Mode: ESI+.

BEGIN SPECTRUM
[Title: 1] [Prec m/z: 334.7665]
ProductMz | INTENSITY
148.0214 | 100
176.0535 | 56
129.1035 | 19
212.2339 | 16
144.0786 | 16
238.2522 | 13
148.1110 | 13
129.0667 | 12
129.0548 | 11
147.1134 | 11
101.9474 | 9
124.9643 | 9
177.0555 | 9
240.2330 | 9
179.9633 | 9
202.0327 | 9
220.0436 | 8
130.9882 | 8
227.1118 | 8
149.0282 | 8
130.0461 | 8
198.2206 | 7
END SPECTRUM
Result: No confident match or formula. Elutes at 8.7 min.

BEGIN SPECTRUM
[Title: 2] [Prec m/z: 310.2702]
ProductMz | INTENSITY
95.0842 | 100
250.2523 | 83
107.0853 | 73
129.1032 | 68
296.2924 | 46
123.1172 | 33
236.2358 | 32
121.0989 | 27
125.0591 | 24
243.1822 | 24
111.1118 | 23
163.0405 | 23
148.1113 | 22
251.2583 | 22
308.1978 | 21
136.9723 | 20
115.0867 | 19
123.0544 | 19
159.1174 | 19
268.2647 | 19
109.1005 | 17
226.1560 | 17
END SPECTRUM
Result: Ion formula probably C19H36NO2+. Elutes at 8.8 min.

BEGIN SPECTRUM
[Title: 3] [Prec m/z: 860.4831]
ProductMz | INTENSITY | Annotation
301.1546 | 100 | 
413.2755 | 64 | 
120.0799 | 55 | C8H10N+
448.2228 | 50 | 
197.1283 | 33 | C10H17N2O2+
169.1333 | 28 | C9H17N2O+
296.1967 | 21 | 
302.1579 | 19 | 
414.2786 | 14 | 
449.2260 | 13 | 
743.4102 | 11 | 
217.1547 | 10 | C10H21N2O3+
427.2343 | 9 | 
218.1175 | 8 | C13H16NO2+
526.3013 | 7 | 
231.1128 | 6 | 
190.1226 | 6 | C12H16NO+
328.1655 | 6 | 
420.2287 | 6 | 
183.1130 | 5 | C9H15N2O2+
644.3441 | 5 | 
744.4124 | 5 | 
END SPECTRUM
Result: [M+H]+ of C46H65N7O9; a weak lead is xentrivalpeptide A, CC(C)C(NC(=O)Cc1ccccc1)C(=O)NC1C(=O)NC(Cc2ccccc2)C(=O)N2CCCC2C(=O)NC(C(C)C)C(=O)NC(C(C)C)C(=O)NC(C(C)C)C(=O)OC1C or something close to it. Confidence 0.59. Elutes at 8.9 min.
Possible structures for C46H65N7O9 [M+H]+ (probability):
- xentrivalpeptide A, CC(C)C(NC(=O)Cc1ccccc1)C(=O)NC1C(=O)NC(Cc2ccccc2)C(=O)N2CCCC2C(=O)NC(C(C)C)C(=O)NC(C(C)C)C(=O)NC(C(C)C)C(=O)OC1C, p=0.14
- none of these, p=0.86

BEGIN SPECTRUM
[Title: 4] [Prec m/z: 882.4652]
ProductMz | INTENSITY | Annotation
882.4663 | 100 | C46H65N7NaO9+ precursor
783.4054 | 8 | 
301.1549 | 6 | 
133.0849 | 6 | 
120.0793 | 6 | 
582.3210 | 6 | 
302.1608 | 5 | 
448.2237 | 4 | 
102.0660 | 4 | C3H8N3O+
368.2891 | 4 | 
878.4907 | 4 | 
177.1119 | 4 | 
784.3983 | 4 | 
197.1279 | 3 | 
449.2272 | 3 | 
737.4036 | 3 | 
413.2771 | 3 | 
190.1217 | 3 | C12H16NO+
661.3844 | 3 | 
124.0806 | 3 | 
421.2328 | 3 | 
166.0882 | 3 | 
END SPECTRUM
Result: [M+Na]+ of C46H65N7O9; a weak lead is xentrivalpeptide A, CC(C)C(NC(=O)Cc1ccccc1)C(=O)NC1C(=O)NC(Cc2ccccc2)C(=O)N2CCCC2C(=O)NC(C(C)C)C(=O)NC(C(C)C)C(=O)NC(C(C)C)C(=O)OC1C or something close to it. Another ion of the same compound would help confirm this. Confidence 0.53. Elutes at 8.9 min.

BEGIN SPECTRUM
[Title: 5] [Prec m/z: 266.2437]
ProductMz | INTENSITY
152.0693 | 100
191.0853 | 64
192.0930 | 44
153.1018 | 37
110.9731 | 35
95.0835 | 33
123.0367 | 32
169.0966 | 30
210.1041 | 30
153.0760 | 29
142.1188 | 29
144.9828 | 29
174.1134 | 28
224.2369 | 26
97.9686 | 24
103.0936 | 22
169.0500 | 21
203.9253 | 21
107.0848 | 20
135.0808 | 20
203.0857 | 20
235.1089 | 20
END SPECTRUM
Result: Ion formula probably C15H33NNaO+. Another ion of the same compound would help confirm this. Much of the strong signal is not assigned to this ion. Elutes at 9.0 min.

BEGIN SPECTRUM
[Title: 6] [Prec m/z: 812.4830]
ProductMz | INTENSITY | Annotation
643.3801 | 100 | 
625.3703 | 80 | 
253.1544 | 64 | 
120.0797 | 59 | C8H10N+
400.2224 | 52 | 
197.1284 | 43 | C10H17N2O2+
169.1330 | 43 | C9H17N2O+
812.4866 | 38 | C42H66N7O9+ precursor
644.3831 | 36 | 
626.3739 | 32 | 
372.2284 | 32 | 
296.1968 | 30 | 
413.2765 | 29 | 
217.1552 | 17 | 
418.2368 | 16 | 
544.3157 | 16 | 
133.0851 | 15 | 
170.1179 | 14 | C9H16NO2+
645.3853 | 14 | 
254.1581 | 13 | 
271.1658 | 13 | 
526.3026 | 13 | 
END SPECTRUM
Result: [M+H]+ of C42H65N7O9; a weak lead is Xentrivalpeptide D, CCCC(=O)NC(C(=O)NC1C(=O)NC(Cc2ccccc2)C(=O)N2CCCC2C(=O)NC(C(C)C)C(=O)NC(C(C)C)C(=O)NC(C(C)C)C(=O)OC1C)C(C)C or something close to it. Confidence 0.52. Elutes at 9.1 min.
Possible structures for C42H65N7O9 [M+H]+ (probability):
- Xentrivalpeptide D, CCCC(=O)NC(C(=O)NC1C(=O)NC(Cc2ccccc2)C(=O)N2CCCC2C(=O)NC(C(C)C)C(=O)NC(C(C)C)C(=O)NC(C(C)C)C(=O)OC1C)C(C)C, p=0.26
- none of these, p=0.74

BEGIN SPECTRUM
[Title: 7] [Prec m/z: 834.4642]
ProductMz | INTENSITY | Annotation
834.4681 | 100 | C42H65N7NaO9+ precursor
301.1538 | 31 | 
597.3392 | 27 | 
615.3480 | 26 | 
266.2481 | 17 | C17H32NO+
120.0798 | 17 | C8H10N+
169.1322 | 16 | C9H17N2O+
448.2229 | 15 | 
420.2265 | 13 | 
133.0854 | 12 | 
616.3534 | 11 | 
124.0785 | 11 | 
367.2351 | 9 | 
735.4008 | 8 | 
117.0906 | 8 | C6H13O2+
466.2319 | 7 | 
197.1286 | 7 | 
190.1211 | 7 | 
385.2450 | 7 | 
832.4548 | 6 | 
302.1589 | 6 | 
598.3398 | 6 | 
END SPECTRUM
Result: [M+Na]+ of C42H65N7O9; a weak lead is Xentrivalpeptide D, CCCC(=O)NC(C(=O)NC1C(=O)NC(Cc2ccccc2)C(=O)N2CCCC2C(=O)NC(C(C)C)C(=O)NC(C(C)C)C(=O)NC(C(C)C)C(=O)OC1C)C(C)C or something close to it. Another ion of the same compound would help confirm this. Confidence 0.51. Elutes at 9.2 min.

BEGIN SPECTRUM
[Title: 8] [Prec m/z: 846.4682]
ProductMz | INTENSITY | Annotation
301.1542 | 100 | 
611.3535 | 79 | 
629.3652 | 70 | 
120.0799 | 68 | C8H10N+
169.1332 | 59 | C9H17N2O+
197.1282 | 48 | C10H17N2O2+
448.2230 | 45 | 
846.4697 | 41 | C45H64N7O9+ precursor
420.2280 | 41 | 
399.2592 | 34 | 
630.3683 | 31 | 
612.3571 | 28 | 
319.1651 | 25 | 
282.1814 | 24 | 
466.2336 | 22 | 
218.1177 | 21 | C13H16NO2+
133.0855 | 21 | 
190.1224 | 19 | C12H16NO+
302.1569 | 17 | 
203.1384 | 15 | C9H19N2O3+
231.1123 | 15 | C13H15N2O2+
381.2501 | 13 | 
END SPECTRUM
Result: [M+H]+ of C45H63N7O9; a weak lead is Xentrivalpeptide O, CCC1NC(=O)C(C(C)C)NC(=O)C2CCCN2C(=O)C(Cc2ccccc2)NC(=O)C(NC(=O)C(NC(=O)Cc2ccccc2)C(C)C)C(C)OC(=O)C(C(C)C)NC1=O or something close to it. Confidence 0.67. Elutes at 9.4 min.
Possible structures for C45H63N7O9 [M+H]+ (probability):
- Xentrivalpeptide O, CCC1NC(=O)C(C(C)C)NC(=O)C2CCCN2C(=O)C(Cc2ccccc2)NC(=O)C(NC(=O)C(NC(=O)Cc2ccccc2)C(C)C)C(C)OC(=O)C(C(C)C)NC1=O, p=0.67
- none of these, p=0.33

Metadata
Organism or sample type: Photorhabdus or Xenorhabdus
Mass spectrometer: impact
Study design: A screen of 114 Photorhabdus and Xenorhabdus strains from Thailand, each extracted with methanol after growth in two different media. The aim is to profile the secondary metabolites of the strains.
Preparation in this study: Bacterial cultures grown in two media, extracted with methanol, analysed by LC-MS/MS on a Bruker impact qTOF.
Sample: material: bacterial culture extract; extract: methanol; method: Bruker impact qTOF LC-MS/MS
Dataset: PhotoXeno Thai screen
